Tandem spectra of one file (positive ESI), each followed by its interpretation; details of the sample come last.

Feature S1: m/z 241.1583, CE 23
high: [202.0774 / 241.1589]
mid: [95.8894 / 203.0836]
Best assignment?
Tentative composition C17H21O+. This ion alone may not settle the call. The spectrum may be mixed. Elutes at 2.4 min.

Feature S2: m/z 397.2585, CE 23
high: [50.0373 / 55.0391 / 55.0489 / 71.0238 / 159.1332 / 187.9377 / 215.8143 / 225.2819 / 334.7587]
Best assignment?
Tentative composition C22H37O6+. This scan alone may not settle the call. Much of the strong signal is not assigned to this ion. Elutes at 2.4 min.

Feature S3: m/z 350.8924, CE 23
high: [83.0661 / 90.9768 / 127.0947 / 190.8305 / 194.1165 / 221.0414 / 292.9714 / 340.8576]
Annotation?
Reads as inorganic or metal-containing ion. This scan alone may not settle the call. Confidence 0.78. Elutes at 2.7 min.

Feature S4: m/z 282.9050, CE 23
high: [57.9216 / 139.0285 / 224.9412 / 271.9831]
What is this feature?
Reads as inorganic or metal-containing ion. Confidence 0.65. Elutes at 2.8 min.

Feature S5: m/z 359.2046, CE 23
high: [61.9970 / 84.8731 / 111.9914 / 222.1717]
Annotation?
Tentative composition C21H28NO4+. The selected precursor is its M+1 isotope peak. The spectrum may be mixed. Elutes at 2.9 min.

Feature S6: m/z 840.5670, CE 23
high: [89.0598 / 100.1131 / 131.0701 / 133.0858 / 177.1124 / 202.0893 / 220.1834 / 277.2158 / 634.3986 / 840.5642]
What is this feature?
Tentative composition C42H82NO15+. This scan alone may not settle the call. Confidence 0.71. Elutes at 3.0 min.
Peak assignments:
- 89.0598 C4H9O2+
- 131.0701 C6H11O3+
- 133.0858 C6H13O3+
- 177.1124 C8H17O4+
- 277.2158 C18H29O2+
- 634.3986 C28H60NO14+
- 840.5642 C42H82NO15+ precursor

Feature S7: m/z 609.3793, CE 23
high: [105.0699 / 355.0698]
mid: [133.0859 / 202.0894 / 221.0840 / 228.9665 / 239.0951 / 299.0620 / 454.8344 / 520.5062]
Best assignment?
Reads as siloxane background ion. Confidence 0.95. The spectrum may be mixed. Elutes at 3.0 min.

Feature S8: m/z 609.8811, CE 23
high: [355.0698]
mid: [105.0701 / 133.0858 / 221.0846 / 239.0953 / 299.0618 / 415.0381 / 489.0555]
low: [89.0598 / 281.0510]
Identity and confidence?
Reads as siloxane background ion. Confidence 0.95. The spectrum may be mixed. Elutes at 3.0 min.

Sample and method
Sample origin: Homo sapiens
Acquired on: Thermo Orbitrap Exploris 240
Treatment: mock infection
Material: cultured fibroblast cells
Strain: HFF-hTERT fibroblasts
Time: 24 hours post infection
Run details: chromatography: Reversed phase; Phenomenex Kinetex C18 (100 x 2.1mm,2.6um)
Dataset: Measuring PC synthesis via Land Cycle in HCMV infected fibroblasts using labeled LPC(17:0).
